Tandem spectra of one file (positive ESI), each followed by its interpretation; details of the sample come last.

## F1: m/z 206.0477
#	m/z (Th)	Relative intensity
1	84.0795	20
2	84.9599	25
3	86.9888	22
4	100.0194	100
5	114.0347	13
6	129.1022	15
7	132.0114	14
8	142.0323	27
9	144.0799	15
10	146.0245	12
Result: Tentative composition C7H12NO4S+. RT 1.7 min.

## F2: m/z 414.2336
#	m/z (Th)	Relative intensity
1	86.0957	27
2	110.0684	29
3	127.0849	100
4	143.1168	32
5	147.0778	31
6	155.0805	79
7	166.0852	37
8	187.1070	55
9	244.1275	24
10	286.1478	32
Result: Tentative composition C18H32N5O6+. This scan alone may not settle the call. Estimated probability 0.77. RT 1.7 min.
Fragment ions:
- 187.1070 = C8H15N2O3+
- 86.0957 = C5H12N+

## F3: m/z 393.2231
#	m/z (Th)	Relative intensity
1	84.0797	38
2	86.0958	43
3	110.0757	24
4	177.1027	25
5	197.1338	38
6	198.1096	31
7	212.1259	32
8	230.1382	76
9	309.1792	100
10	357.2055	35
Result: Tentative composition C17H33N2O8+. This scan alone may not settle the call. RT 1.7 min.

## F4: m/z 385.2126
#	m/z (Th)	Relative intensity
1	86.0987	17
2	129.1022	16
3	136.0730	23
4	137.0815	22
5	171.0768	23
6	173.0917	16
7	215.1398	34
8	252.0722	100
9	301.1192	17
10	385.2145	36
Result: Tentative composition C22H29N2O4+. This spectrum alone may not be enough to confirm it. RT 1.7 min.

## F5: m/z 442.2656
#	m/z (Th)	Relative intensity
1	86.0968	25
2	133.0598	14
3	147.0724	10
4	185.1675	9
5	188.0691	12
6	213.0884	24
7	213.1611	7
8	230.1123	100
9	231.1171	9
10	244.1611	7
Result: Tentative composition C20H36N5O6+. Estimated probability 0.53. RT 2.0 min.
Fragment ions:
- 230.1123 = C9H16N3O4+
- 213.0884 = C12H11N3O+•
- 188.0691 = C9H8N4O+•
- 86.0968 = C5H12N+

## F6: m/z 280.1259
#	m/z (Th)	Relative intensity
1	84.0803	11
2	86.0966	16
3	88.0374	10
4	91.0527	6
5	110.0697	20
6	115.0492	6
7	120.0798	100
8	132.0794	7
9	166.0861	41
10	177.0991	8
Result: Low-mass fragments fit 86.0966 C5H12N+, 84.0803 C5H10N+. Commonly read as 86.0966 (leucine or isoleucine immonium), though other structures fit. No confident formula. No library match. RT 2.0 min.

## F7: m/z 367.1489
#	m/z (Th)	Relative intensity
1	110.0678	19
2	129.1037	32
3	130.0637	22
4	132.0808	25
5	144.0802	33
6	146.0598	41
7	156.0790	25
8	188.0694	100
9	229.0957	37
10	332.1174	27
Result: Likely 1-beta-D-Glucopyranosyl-L-tryptophan, NC(Cc1cn(C2OC(CO)C(O)C(O)C2O)c2ccccc12)C(=O)O or a close isomer (C17H22N2O7, [M+H]+). Estimated probability 0.72. RT 1.8 min.
Candidates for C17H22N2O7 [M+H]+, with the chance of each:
- 1-beta-D-Glucopyranosyl-L-tryptophan, NC(Cc1cn(C2OC(CO)C(O)C(O)C2O)c2ccccc12)C(=O)O 0.45
- none of these 0.55
Fragment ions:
- 229.0957 = C13H13N2O2+
- 188.0694 = C11H10NO2+
- 146.0598 = C9H8NO+
- 144.0802 = C10H10N+
- 132.0808 = C9H10N+

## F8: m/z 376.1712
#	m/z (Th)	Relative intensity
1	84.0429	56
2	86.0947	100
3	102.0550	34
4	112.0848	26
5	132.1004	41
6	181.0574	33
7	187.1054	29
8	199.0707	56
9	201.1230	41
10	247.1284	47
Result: Tentative composition C15H26N3O8+. RT 1.8 min.

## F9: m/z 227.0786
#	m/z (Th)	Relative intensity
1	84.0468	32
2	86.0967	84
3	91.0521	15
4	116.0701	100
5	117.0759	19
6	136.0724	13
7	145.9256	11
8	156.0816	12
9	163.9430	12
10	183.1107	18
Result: Tentative composition C11H12N2NaO2+. Another ion of the same compound would help confirm this. RT 2.0 min.

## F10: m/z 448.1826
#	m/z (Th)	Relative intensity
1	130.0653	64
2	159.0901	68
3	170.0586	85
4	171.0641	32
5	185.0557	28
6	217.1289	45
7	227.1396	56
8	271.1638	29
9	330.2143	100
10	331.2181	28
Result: Tentative composition C20H26N5O7+. Estimated probability 0.55. RT 1.8 min.
Candidates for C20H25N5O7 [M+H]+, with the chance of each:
- NC(=O)CCC(NC(=O)C(CC(=O)O)NC(=O)C(N)Cc1c[nH]c2ccccc12)C(=O)O 0.16
- NC(=O)CC(NC(=O)C(CCC(=O)O)NC(=O)C(N)Cc1c[nH]c2ccccc12)C(=O)O 0.07
- NC(=O)CCC(N)C(=O)NC(CC(=O)O)C(=O)NC(Cc1c[nH]c2ccccc12)C(=O)O 0.03
- NC(=O)CCC(NC(=O)C(Cc1c[nH]c2ccccc12)NC(=O)C(N)CC(=O)O)C(=O)O 0.03
- NC(=O)CCC(NC(=O)C(N)Cc1c[nH]c2ccccc12)C(=O)NC(CC(=O)O)C(=O)O 0.03
- none of these 0.68
Fragment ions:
- 227.1396 = C11H19N2O3+
- 217.1289 = C8H17N4O3+
- 185.0557 = C7H9N2O4+
- 170.0586 = C9H6N4+•
- 130.0653 = C9H8N+

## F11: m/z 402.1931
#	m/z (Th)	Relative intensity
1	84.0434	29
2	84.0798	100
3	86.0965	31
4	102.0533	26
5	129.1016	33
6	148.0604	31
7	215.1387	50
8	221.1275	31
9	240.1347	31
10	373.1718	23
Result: Low-mass fragments fit 86.0965 C5H12N+, 84.0798 C5H10N+. Commonly read as 86.0965 (leucine or isoleucine immonium), 84.0798 (lysine or pipecolate immonium), though other structures fit. No confident formula. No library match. RT 1.7 min.

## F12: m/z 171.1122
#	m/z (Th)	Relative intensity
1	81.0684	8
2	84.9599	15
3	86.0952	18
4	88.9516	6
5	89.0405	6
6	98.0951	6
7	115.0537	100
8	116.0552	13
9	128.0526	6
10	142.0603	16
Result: Tentative composition C8H15N2O2+. Some main peaks are unassigned, so the spectrum may be mixed. RT 2.0 min.

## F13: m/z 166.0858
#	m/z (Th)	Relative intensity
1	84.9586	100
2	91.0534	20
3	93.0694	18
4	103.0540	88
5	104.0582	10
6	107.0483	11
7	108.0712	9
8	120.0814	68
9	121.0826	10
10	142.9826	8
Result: [M+H]+ of C9H11NO2, probably Phenylalanine, NC(Cc1ccccc1)C(=O)O. Class: Carboxylic acids and derivatives. Estimated probability 0.87. RT 1.7 min.
Candidates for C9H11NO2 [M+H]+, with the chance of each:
- Phenylalanine, NC(Cc1ccccc1)C(=O)O 0.87
- none of these 0.13
Fragment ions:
- 107.0483 = C7H7O+
- 103.0540 = C8H7+
- 93.0694 = C7H9+
- 91.0534 = C7H7+ benzyl/tropylium

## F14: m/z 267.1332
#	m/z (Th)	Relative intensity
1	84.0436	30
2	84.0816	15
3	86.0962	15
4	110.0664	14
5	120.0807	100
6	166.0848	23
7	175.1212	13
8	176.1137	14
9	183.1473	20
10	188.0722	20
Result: Tentatively H-Thr-Phe-OH, CC(O)C(N)C(=O)NC(Cc1ccccc1)C(=O)O or a related isomer (C13H18N2O4, [M+H]+). Class: Carboxylic acids and derivatives. Estimated probability 0.56. RT 1.9 min.
Fragment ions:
- 86.0962 = C5H12N+
- 84.0816 = C5H10N+
- 84.0436 = C4H6NO+

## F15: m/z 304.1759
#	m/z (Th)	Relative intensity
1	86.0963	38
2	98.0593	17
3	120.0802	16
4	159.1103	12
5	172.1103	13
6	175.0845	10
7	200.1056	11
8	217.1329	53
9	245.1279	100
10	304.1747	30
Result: Likely N=C(N)NCCCC1NC(=O)C(Cc2ccccc2)NC1=O or a close isomer (C15H21N5O2, [M+H]+). Class: Carboxylic acids and derivatives. Estimated probability 0.74. RT 1.8 min.
Candidates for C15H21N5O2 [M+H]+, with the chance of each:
- N=C(N)NCCCC1NC(=O)C(Cc2ccccc2)NC1=O 0.74
- none of these 0.26
Fragment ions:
- 304.1747 = C15H22N5O2+ precursor
- 245.1279 = C14H17N2O2+
- 217.1329 = C13H17N2O+
- 200.1056 = C11H12N4+•
- 175.0845 = C8H9N5+•
- 98.0593 = C5H8NO+
- 86.0963 = C5H12N+

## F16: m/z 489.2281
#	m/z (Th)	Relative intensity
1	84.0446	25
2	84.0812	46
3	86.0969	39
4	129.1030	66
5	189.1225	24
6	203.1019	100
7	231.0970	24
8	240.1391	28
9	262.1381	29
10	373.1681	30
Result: Low-mass fragments fit 129.1030 C6H13N2O+, 86.0969 C5H12N+, 84.0812 C5H10N+, 84.0446 C4H6NO+. Commonly read as 86.0969 (leucine or isoleucine immonium), 84.0812 (lysine or pipecolate immonium), 84.0446 (glutamate or glutamine fragment), though other structures fit. No confident formula. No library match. RT 1.8 min.

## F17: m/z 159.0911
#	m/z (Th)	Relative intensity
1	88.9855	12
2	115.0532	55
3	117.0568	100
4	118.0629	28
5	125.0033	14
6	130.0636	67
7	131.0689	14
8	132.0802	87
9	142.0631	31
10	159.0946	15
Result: The ion is C10H11N2+. This scan alone may not settle the call. Estimated probability 0.97. RT 1.9 min.
Candidates, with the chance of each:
- 1,2,3,4-tetrahydropyrrolo[2,3-b]indole, c1ccc2c3c([nH]c2c1)NCC3 as [M+H]+ 0.17
- 2-amino-1-(1H-indol-3-yl)ethanol, NCC(O)c1c[nH]c2ccccc12 as [M+H-H2O]+ 0.03
- none of these 0.80
Fragment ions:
- 132.0802 = C9H10N+
- 117.0568 = C8H7N+•
- 115.0532 = C9H7+

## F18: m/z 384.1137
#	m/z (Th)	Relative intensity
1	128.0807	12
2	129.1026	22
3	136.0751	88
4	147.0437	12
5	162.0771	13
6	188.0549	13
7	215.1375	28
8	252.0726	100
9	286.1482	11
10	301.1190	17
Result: [M+H]+ of C14H17N5O8, probably S-N6-succinyladenosine, O=C(O)CC(Nc1ncnc2c1ncn2C1OC(CO)C(O)C1O)C(=O)O. Estimated probability 0.78. RT 1.7 min.
Candidates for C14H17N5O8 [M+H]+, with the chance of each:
- S-N6-succinyladenosine, O=C(O)CC(Nc1ncnc2c1ncn2C1OC(CO)C(O)C1O)C(=O)O 0.78
- none of these 0.22
Fragment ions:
- 252.0726 = C9H10N5O4+
- 188.0549 = C7H10NO5+
- 162.0771 = C7H8N5+
- 147.0437 = C9H7O2+
- 136.0751 = C8H10NO+
- 129.1026 = C6H13N2O+

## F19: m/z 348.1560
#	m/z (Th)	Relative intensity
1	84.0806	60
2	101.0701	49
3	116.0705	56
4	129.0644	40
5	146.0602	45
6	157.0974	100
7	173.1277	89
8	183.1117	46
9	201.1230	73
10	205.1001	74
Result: Tentative composition C17H22N3O5+. Estimated probability 0.53. RT 2.0 min.
Fragment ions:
- 205.1001 = C16H13+
- 201.1230 = C9H17N2O3+
- 183.1117 = C9H15N2O2+
- 173.1277 = C8H17N2O2+
- 157.0974 = C7H13N2O2+
- 146.0602 = C9H8NO+
- 116.0705 = C5H10NO2+
- 101.0701 = C4H9N2O+
- 84.0806 = C5H10N+

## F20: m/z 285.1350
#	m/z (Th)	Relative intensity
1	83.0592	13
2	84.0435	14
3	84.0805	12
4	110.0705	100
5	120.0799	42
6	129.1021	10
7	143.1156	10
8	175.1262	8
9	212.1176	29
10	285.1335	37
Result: Tentative composition C15H17N4O2+. Estimated probability 0.55. RT 1.8 min.
Candidates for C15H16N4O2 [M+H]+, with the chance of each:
- CYCLO(-HIS-PHE), O=C1NC(Cc2cnc[nH]2)C(=O)NC1Cc1ccccc1 0.34
- none of these 0.66
Fragment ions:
- 285.1335 = C15H17N4O2+ precursor
- 212.1176 = C13H14N3+
- 110.0705 = C5H8N3+
- 84.0805 = C5H10N+
- 84.0435 = C4H6NO+

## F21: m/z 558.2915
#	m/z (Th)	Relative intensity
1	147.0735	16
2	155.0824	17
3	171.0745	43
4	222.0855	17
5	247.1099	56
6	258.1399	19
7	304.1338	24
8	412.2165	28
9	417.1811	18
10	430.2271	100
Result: C23H40N7O9+; most likely C23H39N7O9 as [M+H]+. No structure assigned. This scan alone may not settle the call. Estimated probability 0.74. RT 2.1 min.
Fragment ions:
- 258.1399 = C6H20N5O6+
- 247.1099 = C16H13N3+•
- 171.0745 = C5H9N5O2+•
- 155.0824 = C7H11N2O2+

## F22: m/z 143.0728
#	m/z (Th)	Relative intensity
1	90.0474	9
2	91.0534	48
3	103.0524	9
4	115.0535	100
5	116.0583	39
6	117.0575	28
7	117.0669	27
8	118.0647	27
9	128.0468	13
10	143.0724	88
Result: Low-mass fragments fit 115.0535 C9H7+. No confident formula. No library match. RT 2.0 min.

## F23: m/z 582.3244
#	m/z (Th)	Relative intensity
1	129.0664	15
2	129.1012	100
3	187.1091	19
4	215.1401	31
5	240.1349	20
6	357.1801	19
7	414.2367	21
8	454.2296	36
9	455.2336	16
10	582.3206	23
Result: C26H44N7O8+; most likely C26H43N7O8 as [M+H]+. No structure assigned. Estimated probability 0.77. RT 1.7 min.
Candidates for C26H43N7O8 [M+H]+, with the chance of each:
- CC(C)C(NC(=O)C1CCCN1C(=O)C(CCCCN)NC(=O)C(CCC(N)=O)NC(=O)C1CCC(=O)N1)C(=O)O (in silico) 0.14
- none of these 0.86
Fragment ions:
- 582.3206 = C26H44N7O8+ precursor
- 454.2296 = C20H32N5O7+
- 357.1801 = C20H25N2O4+
- 240.1349 = C11H18N3O3+
- 215.1401 = C10H19N2O3+
- 129.0664 = C5H9N2O2+

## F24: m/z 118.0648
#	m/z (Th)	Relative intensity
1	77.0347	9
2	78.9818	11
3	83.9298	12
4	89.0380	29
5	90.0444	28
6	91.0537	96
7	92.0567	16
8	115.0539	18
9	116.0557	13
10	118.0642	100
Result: The ion is C8H8N+. This scan alone may not settle the call. Estimated probability 0.98. RT 1.9 min.
Fragment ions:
- 118.0642 = C8H8N+ precursor
- 91.0537 = C7H7+
- 89.0380 = C7H5+

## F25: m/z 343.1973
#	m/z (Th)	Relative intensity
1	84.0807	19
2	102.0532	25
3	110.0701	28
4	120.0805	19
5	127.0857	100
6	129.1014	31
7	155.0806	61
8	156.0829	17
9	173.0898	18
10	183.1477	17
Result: Tentative composition C15H27N4O5+. This scan alone may not settle the call. Estimated probability 0.75. RT 1.9 min.
Fragment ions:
- 155.0806 = C7H11N2O2+
- 129.1014 = C6H13N2O+
- 127.0857 = C6H11N2O+
- 84.0807 = C5H10N+

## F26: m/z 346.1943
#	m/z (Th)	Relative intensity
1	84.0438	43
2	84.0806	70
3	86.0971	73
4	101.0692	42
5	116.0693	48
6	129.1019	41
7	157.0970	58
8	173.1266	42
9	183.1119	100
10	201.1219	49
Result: Low-mass fragments fit 86.0971 C5H12N+, 84.0806 C5H10N+, 84.0438 C4H6NO+. Commonly read as 86.0971 (leucine or isoleucine immonium), 84.0806 (lysine or pipecolate immonium), 84.0438 (glutamate or glutamine fragment), though other structures fit. No confident formula. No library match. RT 2.0 min.

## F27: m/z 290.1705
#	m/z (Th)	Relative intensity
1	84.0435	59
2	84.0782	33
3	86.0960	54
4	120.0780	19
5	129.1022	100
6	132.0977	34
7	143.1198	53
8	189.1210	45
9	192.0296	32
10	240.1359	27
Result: The ion is C12H24N3O5+. RT 2.0 min.

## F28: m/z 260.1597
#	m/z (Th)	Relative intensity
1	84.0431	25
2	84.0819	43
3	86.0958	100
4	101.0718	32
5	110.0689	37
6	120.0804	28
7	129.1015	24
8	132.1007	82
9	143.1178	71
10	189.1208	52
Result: C11H22N3O4+; most likely C11H21N3O4 as [M+H]+. No structure assigned. RT 1.8 min.

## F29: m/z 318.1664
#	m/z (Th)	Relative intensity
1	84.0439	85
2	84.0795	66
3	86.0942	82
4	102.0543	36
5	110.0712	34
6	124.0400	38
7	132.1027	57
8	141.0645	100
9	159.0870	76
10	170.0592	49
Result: Tentative composition C13H24N3O6+. This scan alone may not settle the call. RT 1.8 min.

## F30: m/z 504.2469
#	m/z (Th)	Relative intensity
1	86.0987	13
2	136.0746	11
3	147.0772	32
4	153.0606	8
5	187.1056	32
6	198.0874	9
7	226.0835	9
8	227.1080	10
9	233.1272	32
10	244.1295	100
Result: C24H34N5O7+; most likely C24H33N5O7 as [M+H]+. No structure assigned. This scan alone may not settle the call. Estimated probability 0.84. RT 1.8 min.
Candidates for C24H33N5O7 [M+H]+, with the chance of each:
- NC(=O)CCC(NC(=O)C1CCCN1C(=O)C(Cc1ccc(O)cc1)NC(=O)C1CCCN1)C(=O)O (in silico) 0.17
- none of these 0.83
Fragment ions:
- 244.1295 = C10H18N3O4+
- 198.0874 = C8H12N3O3+
- 147.0772 = C5H11N2O3+
- 136.0746 = C6H8N4+•

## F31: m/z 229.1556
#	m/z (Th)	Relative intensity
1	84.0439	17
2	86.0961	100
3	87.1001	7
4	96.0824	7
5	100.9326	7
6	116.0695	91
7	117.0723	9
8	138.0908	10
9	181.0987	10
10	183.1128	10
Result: Tentatively H-Ile-Pro-OH, CCC(C)C(N)C(=O)N1CCCC1C(=O)O or a related isomer (C11H20N2O3, [M+H]+). Class: Carboxylic acids and derivatives. This scan alone may not settle the call. Estimated probability 0.52. RT 1.9 min.
Candidates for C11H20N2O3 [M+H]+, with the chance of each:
- H-Ile-Pro-OH, CCC(C)C(N)C(=O)N1CCCC1C(=O)O 0.20
- Leucylproline, CC(C)CC(N)C(=O)N1CCCC1C(=O)O 0.03
- none of these 0.77
Fragment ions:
- 183.1128 = C9H15N2O2+
- 138.0908 = C8H12NO+
- 86.0961 = C5H12N+
- 84.0439 = C4H6NO+

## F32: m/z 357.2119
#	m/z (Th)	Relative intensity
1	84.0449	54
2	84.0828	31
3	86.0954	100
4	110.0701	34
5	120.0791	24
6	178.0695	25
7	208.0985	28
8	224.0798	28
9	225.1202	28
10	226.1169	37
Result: Tentative composition C16H29N4O5+. This scan alone may not settle the call. RT 2.0 min.

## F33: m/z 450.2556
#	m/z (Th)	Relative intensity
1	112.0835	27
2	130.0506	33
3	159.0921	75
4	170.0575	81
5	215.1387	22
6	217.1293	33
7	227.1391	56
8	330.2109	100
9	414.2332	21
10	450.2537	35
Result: Precursor loses 2 H2O to 414.2332. Low-mass fragments fit 130.0506 C5H8NO3+. No confident formula. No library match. RT 1.8 min.

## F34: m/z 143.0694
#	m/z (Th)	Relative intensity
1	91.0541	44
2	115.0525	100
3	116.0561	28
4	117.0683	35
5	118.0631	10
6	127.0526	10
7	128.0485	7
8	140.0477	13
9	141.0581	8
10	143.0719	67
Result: Tentative composition C10H8N+. The selected precursor is its M+1 isotope peak. RT 2.0 min.

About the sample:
Species: Cutibacterium acnes
Instrument: maXis
This injection: method: polar C18 reverse phase, positive ESI, maXis Q-ToF; time: 72 h anaerobic incubation; material: bacterial culture; strain: Propionibacterium acnes HL050PA1; extract: methanol; medium: reinforced clostridial medium with bile salts
Dataset: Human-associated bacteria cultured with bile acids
